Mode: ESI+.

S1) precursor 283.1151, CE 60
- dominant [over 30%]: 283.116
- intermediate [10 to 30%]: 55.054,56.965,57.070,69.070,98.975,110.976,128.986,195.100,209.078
Ion C12H20NaO6+, likely [M+Na]+ of C12H20O6; structure open. Estimated probability 0.81. Observed at 4.5 min.
Peaks:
  55.054 = C4H7+
  57.070 = C4H9+
  69.070 = C5H9+
  195.100 = C9H16NaO3+ (loss of C3H4O3)
  209.078 = C9H14NaO4+ (loss of C3H6O2)
  283.116 = C12H20NaO6+ (precursor)

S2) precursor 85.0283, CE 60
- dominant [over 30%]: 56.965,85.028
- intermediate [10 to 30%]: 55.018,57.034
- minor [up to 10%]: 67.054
Ion C4H5O2+, likely [M+H]+ of C4H4O2; structure open. Observed at 4.5 min.

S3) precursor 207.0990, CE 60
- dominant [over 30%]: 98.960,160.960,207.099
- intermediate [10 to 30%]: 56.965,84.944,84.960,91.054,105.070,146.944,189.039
Best ion formula, uncertain: C10H16NaO3+. A better scan would help confirm this. Much of the strong signal is not assigned to this ion. Observed at 4.5 min.

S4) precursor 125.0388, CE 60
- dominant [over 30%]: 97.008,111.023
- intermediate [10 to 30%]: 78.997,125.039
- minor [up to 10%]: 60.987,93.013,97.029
Probably not a sample metabolite as such: aluminium adduct ion, AlC2H10O4+. Estimated probability 0.86. Observed at 4.5 min.

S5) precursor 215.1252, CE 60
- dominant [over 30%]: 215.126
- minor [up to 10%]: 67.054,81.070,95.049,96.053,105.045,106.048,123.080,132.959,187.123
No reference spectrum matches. Formula: undetermined. By mass alone: 105.045 C6H5N2+. Observed at 4.5 min.

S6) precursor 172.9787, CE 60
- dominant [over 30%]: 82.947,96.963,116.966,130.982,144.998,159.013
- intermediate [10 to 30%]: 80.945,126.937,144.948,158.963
Reads as inorganic or metal-containing ion. Estimated probability 0.80. Observed at 4.5 min.

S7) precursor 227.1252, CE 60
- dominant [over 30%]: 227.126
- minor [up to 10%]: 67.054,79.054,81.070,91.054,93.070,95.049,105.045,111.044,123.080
Ion C10H20NaO4+, likely [M+Na]+ of C10H20O4; structure open. Estimated probability 0.86. Observed at 4.5 min.
Peaks:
  67.054 = C5H7+
  79.054 = C6H7+
  81.070 = C6H9+
  91.054 = C7H7+
  93.070 = C7H9+
  95.049 = C6H7O+
  111.044 = C6H7O2+
  123.080 = C8H11O+
  227.126 = C10H20NaO4+ (precursor)

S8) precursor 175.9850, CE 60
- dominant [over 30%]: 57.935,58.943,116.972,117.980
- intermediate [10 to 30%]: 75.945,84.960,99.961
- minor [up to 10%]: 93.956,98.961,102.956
Reads as inorganic or metal-containing ion. Estimated probability 0.80. Observed at 4.5 min.

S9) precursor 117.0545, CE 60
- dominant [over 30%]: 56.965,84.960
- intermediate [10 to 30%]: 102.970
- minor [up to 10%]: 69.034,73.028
The ion is C5H9O3+. A better scan would help confirm this. Much of the strong signal is not assigned to this ion. The spectrum may be mixed. Observed at 4.5 min.

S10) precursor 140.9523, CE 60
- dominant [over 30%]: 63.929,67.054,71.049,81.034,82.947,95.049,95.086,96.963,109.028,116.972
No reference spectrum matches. Formula: undetermined. Mass differences fit CO2 to 96.963. Observed at 4.5 min.

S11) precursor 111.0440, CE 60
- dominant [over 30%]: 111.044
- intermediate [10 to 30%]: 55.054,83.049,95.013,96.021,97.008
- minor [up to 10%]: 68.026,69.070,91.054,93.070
Ion C6H7O2+, likely [M+H]+ of C6H6O2; structure open. Estimated probability 0.85. Observed at 4.5 min.
Possible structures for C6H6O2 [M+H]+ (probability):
  2-Acetylfuran, CC(=O)c1ccco1 0.06
  Hydroquinone, Oc1ccc(O)cc1 0.06
  Resorcinol, Oc1cccc(O)c1 0.06
  Catechol, Oc1ccccc1O 0.04
  other 0.78
Peaks:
  55.054 = C4H7+ (loss of C2O2)
  83.049 = C5H7O+ (loss of CO)
  95.013 = C5H3O2+ (loss of CH4)
  96.021 = C5H4O2+•
  111.044 = C6H7O2+ (precursor)

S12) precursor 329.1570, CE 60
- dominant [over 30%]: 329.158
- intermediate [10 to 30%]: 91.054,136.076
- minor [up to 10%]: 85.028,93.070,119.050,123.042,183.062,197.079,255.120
Ion C14H26NaO7+, likely [M+Na]+ of C14H26O7; structure open. A better scan would help confirm this. Estimated probability 0.86. Observed at 4.5 min.
Peaks:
  85.028 = C4H5O2+
  91.054 = C7H7+
  93.070 = C7H9+
  119.050 = C8H7O+
  123.042 = C5H8NaO2+
  183.062 = C7H12NaO4+
  197.079 = C8H14NaO4+
  255.120 = C11H20NaO5+ (loss of C3H6O2)
  329.158 = C14H26NaO7+ (precursor)

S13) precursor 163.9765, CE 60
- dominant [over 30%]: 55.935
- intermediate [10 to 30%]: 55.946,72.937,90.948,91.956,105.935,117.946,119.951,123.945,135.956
Reads as inorganic or metal-containing ion. Estimated probability 0.80. Observed at 4.5 min.

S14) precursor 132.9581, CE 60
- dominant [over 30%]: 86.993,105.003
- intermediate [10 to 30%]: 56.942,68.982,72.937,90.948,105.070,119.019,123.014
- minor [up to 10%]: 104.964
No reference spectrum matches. Formula: undetermined. The spectrum may be mixed. Observed at 4.5 min.

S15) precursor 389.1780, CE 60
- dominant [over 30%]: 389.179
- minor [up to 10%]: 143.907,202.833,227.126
Best ion formula, uncertain: C16H30NaO9+. Estimated probability 0.84. Observed at 4.5 min.
Possible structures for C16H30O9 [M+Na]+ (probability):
  C=C(CCC(O)C(C)(C)O)C(O)COC1OC(CO)C(O)C(O)C1O 0.06
  7-Methyl-3-methylene-1,2,6,7-octanetetrol 2-glucoside, C=C(CCC(O)C(C)(C)O)C(CO)OC1OC(CO)C(O)C(O)C1O 0.04
  other 0.90
Peaks:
  227.126 = C10H20NaO4+
  389.179 = C16H30NaO9+ (precursor)

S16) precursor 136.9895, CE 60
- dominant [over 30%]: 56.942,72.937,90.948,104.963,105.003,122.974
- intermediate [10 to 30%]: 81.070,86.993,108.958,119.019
Reads as inorganic or metal-containing ion. Estimated probability 0.80. Observed at 4.5 min.

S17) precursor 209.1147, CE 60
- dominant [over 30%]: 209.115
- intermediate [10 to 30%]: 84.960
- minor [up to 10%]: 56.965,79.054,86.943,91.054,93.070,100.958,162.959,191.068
Best ion formula, uncertain: C10H18NaO3+. Observed at 4.5 min.

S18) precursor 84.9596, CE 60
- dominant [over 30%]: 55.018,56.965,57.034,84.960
Reads as inorganic or metal-containing ion. Estimated probability 0.80. The spectrum may be mixed. Observed at 4.6 min.

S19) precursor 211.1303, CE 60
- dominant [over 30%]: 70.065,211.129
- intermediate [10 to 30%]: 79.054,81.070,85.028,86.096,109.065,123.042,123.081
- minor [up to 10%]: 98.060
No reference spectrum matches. Formula: undetermined. By mass alone: 86.096 C5H12N+. Observed at 4.6 min.

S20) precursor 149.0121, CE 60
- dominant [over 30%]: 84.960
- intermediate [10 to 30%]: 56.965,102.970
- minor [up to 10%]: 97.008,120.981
Probably not a sample metabolite as such: calcium adduct ion, CaC3H9O4+. Estimated probability 0.72. Observed at 4.6 min.

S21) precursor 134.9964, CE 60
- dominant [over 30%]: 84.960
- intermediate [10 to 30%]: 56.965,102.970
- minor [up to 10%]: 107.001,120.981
Probably not a sample metabolite as such: calcium adduct ion, CaC2H7O4+. Estimated probability 0.78. Observed at 4.6 min.

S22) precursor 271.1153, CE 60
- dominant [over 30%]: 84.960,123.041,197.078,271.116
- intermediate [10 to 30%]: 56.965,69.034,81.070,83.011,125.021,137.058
Best ion formula, uncertain: C11H20NaO6+. Estimated probability 0.74. Observed at 4.6 min.
Peaks:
  69.034 = C4H5O+
  81.070 = C6H9+
  83.011 = C2H4NaO2+
  123.041 = C5H8NaO2+
  125.021 = C4H6NaO3+
  137.058 = C6H10NaO2+
  197.078 = C8H14NaO4+ (loss of C3H6O2)
  271.116 = C11H20NaO6+ (precursor)

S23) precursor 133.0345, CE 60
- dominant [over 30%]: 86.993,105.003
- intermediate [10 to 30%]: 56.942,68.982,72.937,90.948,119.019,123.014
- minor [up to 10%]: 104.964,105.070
Probably not a sample metabolite as such: magnesium adduct ion, MgC3H9O4+. Estimated probability 0.97. Observed at 4.6 min.

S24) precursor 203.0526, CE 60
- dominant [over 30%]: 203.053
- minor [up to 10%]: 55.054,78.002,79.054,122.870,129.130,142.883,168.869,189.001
The ion is C6H12NaO6+. A better scan would help confirm this. Observed at 4.6 min.

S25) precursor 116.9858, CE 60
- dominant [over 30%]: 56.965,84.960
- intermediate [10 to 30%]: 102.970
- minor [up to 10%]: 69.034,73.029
Reads as inorganic or metal-containing ion. Estimated probability 0.80. Observed at 4.6 min.

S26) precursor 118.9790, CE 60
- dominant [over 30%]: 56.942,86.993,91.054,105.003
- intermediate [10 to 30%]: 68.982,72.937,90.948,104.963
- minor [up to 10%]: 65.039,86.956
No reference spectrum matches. Formula: undetermined. Mass differences fit C2H4 to 90.948, C2H6O to 72.937. Observed at 4.6 min.

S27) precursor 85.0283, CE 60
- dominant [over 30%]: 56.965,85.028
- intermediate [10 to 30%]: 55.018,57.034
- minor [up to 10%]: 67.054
Ion C4H5O2+, likely [M+H]+ of C4H4O2; structure open. Observed at 4.6 min.

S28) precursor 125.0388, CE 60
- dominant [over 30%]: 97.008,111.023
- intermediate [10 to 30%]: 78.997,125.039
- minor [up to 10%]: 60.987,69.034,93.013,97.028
Probably not a sample metabolite as such: aluminium adduct ion, AlC2H10O4+. Estimated probability 0.86. Observed at 4.6 min.

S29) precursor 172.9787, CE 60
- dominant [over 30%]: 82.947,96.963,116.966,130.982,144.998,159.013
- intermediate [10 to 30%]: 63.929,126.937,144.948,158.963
Reads as inorganic or metal-containing ion. Estimated probability 0.80. Observed at 4.7 min.

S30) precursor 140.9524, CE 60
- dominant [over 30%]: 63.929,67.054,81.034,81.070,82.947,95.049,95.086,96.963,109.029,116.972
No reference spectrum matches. Formula: undetermined. Mass differences fit CO2 to 96.963. Observed at 4.7 min.

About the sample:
Organism or sample type: Cormus domestica
Acquired on: Thermo Q Exactive Orbitrap
Study design: Fruits of Cormus domestica were analysed by metabolomics at three ripening stages after harvest to describe chemical composition and nutraceutical properties. Fruits from three trees were stored about 2 weeks per stage and sampled at T1, T2 and T3.
This injection: method: positive mode, data-dependent top5 MS2; time: T3 (ripening stage 3); material: fruit; extract: ethanol:water 4:1; chromatography: Reversed phase; ACQUITY UPLC BEH C18 (100 x 2.1mm,1.7um)
Study: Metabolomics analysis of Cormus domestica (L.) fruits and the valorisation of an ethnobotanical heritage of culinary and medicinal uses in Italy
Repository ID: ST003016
